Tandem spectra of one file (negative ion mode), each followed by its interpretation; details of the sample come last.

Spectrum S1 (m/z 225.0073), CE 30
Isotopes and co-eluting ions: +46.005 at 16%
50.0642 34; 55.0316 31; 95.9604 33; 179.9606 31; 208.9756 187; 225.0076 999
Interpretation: Formula candidates: C9H6ClN2O3-, score 0.18. Retention time: 792 s.

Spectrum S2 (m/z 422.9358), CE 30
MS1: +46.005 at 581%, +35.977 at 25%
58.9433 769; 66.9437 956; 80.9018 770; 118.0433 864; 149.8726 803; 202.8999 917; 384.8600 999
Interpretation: Reads as inorganic or metal-containing ion. (p = 0.65). Retention time: 788 s.

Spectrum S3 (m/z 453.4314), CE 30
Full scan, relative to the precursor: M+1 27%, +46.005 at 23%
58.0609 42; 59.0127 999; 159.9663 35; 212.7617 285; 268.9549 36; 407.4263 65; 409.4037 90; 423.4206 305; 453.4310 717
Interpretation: The ion is C29H57O3-. Retention time: 788 s.

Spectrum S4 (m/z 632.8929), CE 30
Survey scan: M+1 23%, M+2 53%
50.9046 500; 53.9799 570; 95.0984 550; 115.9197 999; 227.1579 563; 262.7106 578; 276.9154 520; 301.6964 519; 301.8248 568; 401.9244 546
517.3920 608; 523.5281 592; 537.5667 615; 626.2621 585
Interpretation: Reads as inorganic or metal-containing ion. (p = 0.65). Retention time: 791 s.

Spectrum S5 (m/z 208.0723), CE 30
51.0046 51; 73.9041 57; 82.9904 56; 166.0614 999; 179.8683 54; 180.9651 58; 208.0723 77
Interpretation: Mass differences fit C2H2O to 166.0614. Formula candidates: C9H10N3O3-, score 0.09. Retention time: 792 s.

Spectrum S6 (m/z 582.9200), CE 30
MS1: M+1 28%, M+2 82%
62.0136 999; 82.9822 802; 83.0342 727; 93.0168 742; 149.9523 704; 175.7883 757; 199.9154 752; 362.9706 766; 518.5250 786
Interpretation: Reads as inorganic or metal-containing ion. (p = 0.65). Retention time: 787 s.

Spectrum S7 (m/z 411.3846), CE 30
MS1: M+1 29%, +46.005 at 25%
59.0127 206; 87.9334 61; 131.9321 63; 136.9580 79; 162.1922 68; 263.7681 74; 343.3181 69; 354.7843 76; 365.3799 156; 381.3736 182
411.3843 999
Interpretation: Best ion formula, uncertain: C26H51O3-. Retention time: 787 s.

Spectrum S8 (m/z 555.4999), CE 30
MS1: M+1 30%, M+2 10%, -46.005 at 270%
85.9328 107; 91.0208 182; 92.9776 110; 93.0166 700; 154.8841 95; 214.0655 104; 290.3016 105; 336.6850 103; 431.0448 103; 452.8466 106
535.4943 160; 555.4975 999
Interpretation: Best ion formula, uncertain: C34H67O5-. Another ion of the same compound would help confirm this. Some main peaks are unassigned, so the spectrum may be mixed. Retention time: 795 s.

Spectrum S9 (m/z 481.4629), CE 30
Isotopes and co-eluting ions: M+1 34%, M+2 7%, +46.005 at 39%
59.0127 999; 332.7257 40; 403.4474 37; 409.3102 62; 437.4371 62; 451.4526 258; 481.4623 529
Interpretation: The ion is C31H61O3-. Retention time: 795 s.

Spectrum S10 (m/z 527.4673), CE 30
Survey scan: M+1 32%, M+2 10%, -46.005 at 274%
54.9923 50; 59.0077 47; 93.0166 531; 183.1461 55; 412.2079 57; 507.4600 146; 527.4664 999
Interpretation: Best ion formula, uncertain: C32H63O5-. Another ion of the same compound would help confirm this. Retention time: 794 s.

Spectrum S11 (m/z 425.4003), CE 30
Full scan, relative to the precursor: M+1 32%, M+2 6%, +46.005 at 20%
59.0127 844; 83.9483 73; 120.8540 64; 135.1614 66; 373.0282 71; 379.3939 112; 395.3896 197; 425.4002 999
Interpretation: The ion is C27H53O3-. Retention time: 793 s.

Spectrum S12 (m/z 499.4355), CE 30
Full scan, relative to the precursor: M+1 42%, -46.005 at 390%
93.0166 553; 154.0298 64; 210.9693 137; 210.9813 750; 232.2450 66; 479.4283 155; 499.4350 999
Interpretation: Best ion formula, uncertain: C30H59O5-. Another ion of the same compound would help confirm this. Some main peaks are unassigned, so the spectrum may be mixed. Retention time: 788 s.

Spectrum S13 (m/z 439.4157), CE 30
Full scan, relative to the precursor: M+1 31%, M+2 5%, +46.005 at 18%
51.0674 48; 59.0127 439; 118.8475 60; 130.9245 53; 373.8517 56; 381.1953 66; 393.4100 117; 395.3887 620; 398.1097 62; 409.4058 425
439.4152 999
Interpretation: The ion is C28H55O3-. Retention time: 792 s.

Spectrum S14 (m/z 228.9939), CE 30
55.0389 70; 112.9846 999 [C2F3O2-]; 132.9806 83; 144.8461 81; 160.9755 156; 177.0010 76; 182.9880 503 [C3HF6O2-]; 188.1337 78; 211.1327 96
Interpretation: Best ion formula, uncertain: C4H3F6O4-. A better scan would help confirm this. (p = 0.88) The spectrum may be mixed. Retention time: 789 s.

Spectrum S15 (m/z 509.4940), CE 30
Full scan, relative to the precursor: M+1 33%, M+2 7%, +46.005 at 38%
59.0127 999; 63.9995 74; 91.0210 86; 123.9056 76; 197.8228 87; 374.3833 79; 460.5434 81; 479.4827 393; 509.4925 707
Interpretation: Best ion formula, uncertain: C33H65O3-. Retention time: 795 s.

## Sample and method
Acquired on: Thermo Q Exactive HF-X Orbitrap
Preparation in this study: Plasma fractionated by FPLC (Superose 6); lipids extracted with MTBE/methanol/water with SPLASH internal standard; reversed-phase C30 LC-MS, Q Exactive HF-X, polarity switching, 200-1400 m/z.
Method: reversed phase C30, polarity switching
Run type: pooled QC
This injection: sec fraction: QC Pool; chromatography: Reversed phase; Thermo Accucore C30 (150 x 2.1 mm, 2.6 µm); material: Blood (plasma)
Data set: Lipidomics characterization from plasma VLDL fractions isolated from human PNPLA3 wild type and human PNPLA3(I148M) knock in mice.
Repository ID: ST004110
